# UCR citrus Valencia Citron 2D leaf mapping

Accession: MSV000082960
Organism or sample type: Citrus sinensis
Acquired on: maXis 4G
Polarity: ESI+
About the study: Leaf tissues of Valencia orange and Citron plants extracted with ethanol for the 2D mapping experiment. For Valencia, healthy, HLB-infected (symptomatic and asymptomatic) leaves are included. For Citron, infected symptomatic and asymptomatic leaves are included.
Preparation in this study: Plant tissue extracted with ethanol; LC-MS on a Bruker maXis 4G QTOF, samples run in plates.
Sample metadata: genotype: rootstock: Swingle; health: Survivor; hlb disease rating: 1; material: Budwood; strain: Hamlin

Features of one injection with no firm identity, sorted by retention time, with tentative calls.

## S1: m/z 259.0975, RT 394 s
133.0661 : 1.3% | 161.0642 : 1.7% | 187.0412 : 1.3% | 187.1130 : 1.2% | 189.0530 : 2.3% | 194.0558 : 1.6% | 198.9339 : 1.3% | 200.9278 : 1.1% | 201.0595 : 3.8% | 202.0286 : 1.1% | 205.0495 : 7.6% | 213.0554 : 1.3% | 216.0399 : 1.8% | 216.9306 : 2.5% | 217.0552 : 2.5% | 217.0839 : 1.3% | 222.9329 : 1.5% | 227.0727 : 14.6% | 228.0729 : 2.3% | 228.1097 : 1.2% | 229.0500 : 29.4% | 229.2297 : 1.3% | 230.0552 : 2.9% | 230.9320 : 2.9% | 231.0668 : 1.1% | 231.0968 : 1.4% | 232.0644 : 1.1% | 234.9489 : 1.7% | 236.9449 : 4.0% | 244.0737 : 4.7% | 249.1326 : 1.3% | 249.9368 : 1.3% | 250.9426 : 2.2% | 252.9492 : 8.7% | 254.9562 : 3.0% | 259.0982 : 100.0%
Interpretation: Likely formula C15H14O4 ([M+H]+, ion C15H15O4+). Confidence 0.89.
Structure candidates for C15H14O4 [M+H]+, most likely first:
  Xanthoxyletin, COc1c2c(cc3oc(=O)ccc13)OC(C)(C)C=C2 (8%)
  5-Methoxyseselin, COc1cc2c(c3oc(=O)ccc13)C=CC(C)(C)O2 (6%)
  Luvangetin, COc1c2c(cc3ccc(=O)oc13)C=CC(C)(C)O2 (6%)
  Alloxanthoxyletin, COc1cc2oc(=O)ccc2c2c1C=CC(C)(C)O2 (5%)
  other (75%)
Assigned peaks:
  133.0661 = C9H9O+
  187.1130 = C13H15O+ loss of C2O3
  189.0530 = C11H9O3+ loss of C4H6O
  205.0495 = C11H9O4+ loss of C4H6
  213.0554 = C13H9O3+ loss of C2H6O
  217.0839 = C13H13O3+ loss of C2H2O
  229.0500 = C13H9O4+ loss of C2H6
  259.0982 = precursor

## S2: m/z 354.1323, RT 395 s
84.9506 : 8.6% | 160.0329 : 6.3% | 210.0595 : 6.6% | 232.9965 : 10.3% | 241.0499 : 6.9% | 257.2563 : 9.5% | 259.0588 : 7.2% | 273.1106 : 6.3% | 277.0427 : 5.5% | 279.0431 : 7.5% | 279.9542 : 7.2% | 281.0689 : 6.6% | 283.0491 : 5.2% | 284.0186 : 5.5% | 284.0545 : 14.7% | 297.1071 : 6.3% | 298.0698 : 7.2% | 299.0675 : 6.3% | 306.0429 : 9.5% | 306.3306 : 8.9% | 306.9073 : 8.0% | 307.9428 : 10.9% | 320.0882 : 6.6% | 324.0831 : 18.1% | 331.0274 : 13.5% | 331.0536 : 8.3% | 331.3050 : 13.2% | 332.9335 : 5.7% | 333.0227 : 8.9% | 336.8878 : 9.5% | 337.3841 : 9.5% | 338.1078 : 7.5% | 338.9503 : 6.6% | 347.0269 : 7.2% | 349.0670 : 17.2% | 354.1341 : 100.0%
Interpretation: Best ion formula, uncertain: C20H20NO5+. A better scan would help confirm this.

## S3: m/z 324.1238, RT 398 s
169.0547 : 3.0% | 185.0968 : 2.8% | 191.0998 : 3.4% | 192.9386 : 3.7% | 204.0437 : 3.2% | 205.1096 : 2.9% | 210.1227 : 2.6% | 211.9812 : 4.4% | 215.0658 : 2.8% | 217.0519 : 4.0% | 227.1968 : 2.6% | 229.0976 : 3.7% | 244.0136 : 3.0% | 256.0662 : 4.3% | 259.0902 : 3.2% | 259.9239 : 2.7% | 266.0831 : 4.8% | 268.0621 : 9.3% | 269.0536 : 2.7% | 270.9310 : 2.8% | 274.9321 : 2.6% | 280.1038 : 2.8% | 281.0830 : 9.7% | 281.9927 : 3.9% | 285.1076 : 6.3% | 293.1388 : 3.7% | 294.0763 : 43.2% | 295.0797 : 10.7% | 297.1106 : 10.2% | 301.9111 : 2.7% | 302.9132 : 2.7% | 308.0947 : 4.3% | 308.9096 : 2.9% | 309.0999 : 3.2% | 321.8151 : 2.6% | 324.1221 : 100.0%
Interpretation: Best ion formula, uncertain: C19H18NO4+. Confidence 0.73.
Assigned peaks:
  185.0968 = C13H13O+
  266.0831 = C16H12NO3+ loss of C3H6O
  268.0621 = C15H10NO4+ loss of C4H8
  281.0830 = C17H13O4+ loss of C2H5N
  294.0763 = C17H12NO4+ loss of C2H6
  297.1106 = C18H17O4+ loss of HCN
  324.1221 = precursor

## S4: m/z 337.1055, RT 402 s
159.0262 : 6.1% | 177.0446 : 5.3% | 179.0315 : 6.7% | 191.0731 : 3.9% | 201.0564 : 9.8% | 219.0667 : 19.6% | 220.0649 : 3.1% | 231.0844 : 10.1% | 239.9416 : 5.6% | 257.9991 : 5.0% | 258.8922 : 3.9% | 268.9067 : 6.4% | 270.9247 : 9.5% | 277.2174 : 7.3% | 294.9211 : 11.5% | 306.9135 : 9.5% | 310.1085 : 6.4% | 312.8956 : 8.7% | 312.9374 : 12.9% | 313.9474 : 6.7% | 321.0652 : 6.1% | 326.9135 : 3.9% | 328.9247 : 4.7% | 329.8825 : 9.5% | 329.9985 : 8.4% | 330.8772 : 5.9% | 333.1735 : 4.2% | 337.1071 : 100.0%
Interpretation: Best ion formula, uncertain: C18H18NaO5+. A better scan would help confirm this.

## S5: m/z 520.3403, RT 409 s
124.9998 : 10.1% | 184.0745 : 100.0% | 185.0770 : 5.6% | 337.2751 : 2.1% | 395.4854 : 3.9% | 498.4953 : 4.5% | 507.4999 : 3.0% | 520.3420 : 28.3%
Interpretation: A weak lead: LPC 18:2, C26H50NO7P, [M+H]+. A better scan would help confirm this. Confidence 0.54.
Assigned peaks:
  124.9998 = C2H6O4P+
  520.3420 = precursor

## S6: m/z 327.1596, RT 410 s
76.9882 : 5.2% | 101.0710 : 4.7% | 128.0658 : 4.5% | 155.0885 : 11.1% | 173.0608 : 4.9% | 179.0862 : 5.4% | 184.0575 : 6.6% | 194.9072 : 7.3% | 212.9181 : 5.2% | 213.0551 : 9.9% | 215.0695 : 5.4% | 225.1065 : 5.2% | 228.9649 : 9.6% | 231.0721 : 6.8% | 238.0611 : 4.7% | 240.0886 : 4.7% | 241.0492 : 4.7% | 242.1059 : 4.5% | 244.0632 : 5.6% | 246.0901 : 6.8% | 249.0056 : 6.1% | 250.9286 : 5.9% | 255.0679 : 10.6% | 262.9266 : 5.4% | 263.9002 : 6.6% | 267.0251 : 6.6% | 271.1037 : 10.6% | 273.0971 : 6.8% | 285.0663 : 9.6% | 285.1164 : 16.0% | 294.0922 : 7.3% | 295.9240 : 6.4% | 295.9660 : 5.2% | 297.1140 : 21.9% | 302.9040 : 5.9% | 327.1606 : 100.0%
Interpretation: Best ion formula, uncertain: C20H23O4+.

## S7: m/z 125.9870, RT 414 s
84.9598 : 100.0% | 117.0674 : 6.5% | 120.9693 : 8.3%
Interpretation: Likely calcium adduct ion: CaC3H4NO2+. A better scan would help confirm this. Confidence 0.82.

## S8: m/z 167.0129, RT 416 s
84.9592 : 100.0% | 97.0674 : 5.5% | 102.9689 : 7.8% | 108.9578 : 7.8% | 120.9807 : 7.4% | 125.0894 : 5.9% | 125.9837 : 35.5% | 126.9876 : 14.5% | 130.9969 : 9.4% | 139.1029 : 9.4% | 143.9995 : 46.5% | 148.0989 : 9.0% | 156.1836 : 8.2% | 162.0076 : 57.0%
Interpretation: Reads as inorganic or metal-containing ion. Confidence 0.80.

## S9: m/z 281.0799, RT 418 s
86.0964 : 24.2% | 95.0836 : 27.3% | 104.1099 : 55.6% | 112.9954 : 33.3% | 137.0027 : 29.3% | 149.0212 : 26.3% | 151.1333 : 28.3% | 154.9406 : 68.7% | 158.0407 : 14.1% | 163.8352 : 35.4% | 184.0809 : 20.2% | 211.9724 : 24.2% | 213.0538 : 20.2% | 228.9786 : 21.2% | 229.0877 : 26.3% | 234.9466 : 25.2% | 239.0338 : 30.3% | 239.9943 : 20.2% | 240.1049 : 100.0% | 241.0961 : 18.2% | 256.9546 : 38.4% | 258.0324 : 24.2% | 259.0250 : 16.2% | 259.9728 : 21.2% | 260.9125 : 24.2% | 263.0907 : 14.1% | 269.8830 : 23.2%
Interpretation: Losses from the precursor: C3H6 to 239.0338. Low-mass fragments fit 86.0964 C5H12N+. No formula scored well. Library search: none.

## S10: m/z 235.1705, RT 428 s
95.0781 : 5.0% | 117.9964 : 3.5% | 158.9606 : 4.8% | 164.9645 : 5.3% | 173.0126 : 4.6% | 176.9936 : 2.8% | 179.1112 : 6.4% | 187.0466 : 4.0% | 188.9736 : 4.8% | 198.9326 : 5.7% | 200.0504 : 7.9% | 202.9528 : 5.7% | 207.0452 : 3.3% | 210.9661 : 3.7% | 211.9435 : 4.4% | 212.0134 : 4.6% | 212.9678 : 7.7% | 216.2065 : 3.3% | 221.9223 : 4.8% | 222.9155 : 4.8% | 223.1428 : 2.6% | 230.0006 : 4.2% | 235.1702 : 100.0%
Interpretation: Best ion formula, uncertain: C15H23O2+. A better scan would help confirm this.

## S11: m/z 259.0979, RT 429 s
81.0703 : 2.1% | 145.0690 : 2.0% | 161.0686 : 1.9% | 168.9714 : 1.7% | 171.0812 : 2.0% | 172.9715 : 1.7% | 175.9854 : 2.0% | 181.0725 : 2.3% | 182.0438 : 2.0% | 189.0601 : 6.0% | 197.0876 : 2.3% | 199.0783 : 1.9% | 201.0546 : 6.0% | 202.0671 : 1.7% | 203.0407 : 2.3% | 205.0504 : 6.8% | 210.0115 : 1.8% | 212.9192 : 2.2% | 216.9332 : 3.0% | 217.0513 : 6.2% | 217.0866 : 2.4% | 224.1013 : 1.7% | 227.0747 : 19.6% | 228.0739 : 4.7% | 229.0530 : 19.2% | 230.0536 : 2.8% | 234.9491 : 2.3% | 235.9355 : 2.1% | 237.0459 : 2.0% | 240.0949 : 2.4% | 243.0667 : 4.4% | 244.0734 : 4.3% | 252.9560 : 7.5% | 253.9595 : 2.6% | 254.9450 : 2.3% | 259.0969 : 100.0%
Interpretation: Likely formula C15H14O4 ([M+H]+, ion C15H15O4+).

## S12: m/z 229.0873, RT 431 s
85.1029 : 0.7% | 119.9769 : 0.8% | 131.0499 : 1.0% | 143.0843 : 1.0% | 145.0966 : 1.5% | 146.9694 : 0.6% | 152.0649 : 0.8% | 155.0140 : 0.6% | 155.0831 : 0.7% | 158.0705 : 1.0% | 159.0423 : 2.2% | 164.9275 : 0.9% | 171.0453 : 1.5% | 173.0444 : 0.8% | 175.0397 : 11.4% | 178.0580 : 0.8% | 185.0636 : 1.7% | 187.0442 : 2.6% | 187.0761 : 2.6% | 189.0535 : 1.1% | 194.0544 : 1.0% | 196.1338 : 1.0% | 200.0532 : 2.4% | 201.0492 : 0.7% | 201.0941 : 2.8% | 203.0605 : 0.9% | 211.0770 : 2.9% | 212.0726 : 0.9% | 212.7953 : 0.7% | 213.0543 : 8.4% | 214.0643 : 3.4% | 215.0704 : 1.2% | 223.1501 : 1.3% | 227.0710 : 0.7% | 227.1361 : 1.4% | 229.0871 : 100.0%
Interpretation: Composition C14H13O3+; not identified further. A better scan would help confirm this. Confidence 0.96.
Assigned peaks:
  131.0499 = C9H7O+ loss of C5H6O2
  143.0843 = C11H11+ loss of C3H2O3
  171.0453 = C11H7O2+ loss of C3H6O
  175.0397 = C10H7O3+ loss of C4H6
  187.0761 = C12H11O2+ loss of C2H2O
  189.0535 = C11H9O3+ loss of C3H4
  211.0770 = C14H11O2+ loss of H2O
  213.0543 = C13H9O3+ loss of CH4
  229.0871 = precursor

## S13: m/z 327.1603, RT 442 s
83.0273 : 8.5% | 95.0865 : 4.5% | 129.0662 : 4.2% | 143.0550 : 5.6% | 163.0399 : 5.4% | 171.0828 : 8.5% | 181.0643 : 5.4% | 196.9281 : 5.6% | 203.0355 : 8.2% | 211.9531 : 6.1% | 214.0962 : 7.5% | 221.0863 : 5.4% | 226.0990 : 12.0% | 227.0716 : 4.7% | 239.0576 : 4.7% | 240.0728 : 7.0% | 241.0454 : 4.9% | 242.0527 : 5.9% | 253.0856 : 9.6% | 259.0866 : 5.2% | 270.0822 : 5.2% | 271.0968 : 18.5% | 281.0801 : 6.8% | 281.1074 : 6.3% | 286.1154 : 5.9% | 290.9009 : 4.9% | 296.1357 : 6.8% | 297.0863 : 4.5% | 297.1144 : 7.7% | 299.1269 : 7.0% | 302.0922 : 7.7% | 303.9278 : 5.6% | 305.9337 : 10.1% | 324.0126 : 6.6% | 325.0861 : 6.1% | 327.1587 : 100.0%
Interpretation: Best ion formula, uncertain: C20H23O4+.

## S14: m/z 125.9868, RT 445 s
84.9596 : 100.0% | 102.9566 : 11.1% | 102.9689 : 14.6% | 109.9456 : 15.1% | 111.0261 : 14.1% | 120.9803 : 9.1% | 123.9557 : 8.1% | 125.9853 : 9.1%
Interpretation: Likely calcium adduct ion: CaC3H4NO2+. Confidence 0.65.

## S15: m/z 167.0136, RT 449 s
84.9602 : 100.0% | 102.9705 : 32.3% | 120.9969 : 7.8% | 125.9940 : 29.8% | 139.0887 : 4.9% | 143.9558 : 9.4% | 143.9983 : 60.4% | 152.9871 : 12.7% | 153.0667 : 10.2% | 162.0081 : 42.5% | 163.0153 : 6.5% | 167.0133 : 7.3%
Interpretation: Likely manganese adduct ion: MnC6H10NO+. Confidence 0.63.

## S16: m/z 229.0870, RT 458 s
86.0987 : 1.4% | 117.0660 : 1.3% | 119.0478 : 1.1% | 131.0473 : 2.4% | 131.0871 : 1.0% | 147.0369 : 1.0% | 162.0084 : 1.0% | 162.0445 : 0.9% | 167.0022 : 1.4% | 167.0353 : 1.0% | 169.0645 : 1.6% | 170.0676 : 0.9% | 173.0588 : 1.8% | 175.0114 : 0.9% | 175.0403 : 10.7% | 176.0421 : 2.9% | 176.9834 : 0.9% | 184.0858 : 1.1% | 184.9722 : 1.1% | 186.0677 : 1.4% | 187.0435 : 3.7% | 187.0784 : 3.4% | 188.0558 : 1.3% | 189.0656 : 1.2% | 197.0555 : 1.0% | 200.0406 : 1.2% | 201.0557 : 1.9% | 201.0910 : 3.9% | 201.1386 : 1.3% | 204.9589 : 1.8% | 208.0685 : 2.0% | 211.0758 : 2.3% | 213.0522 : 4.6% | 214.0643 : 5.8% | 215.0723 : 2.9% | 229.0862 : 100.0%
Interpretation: Best ion formula, uncertain: C14H13O3+.
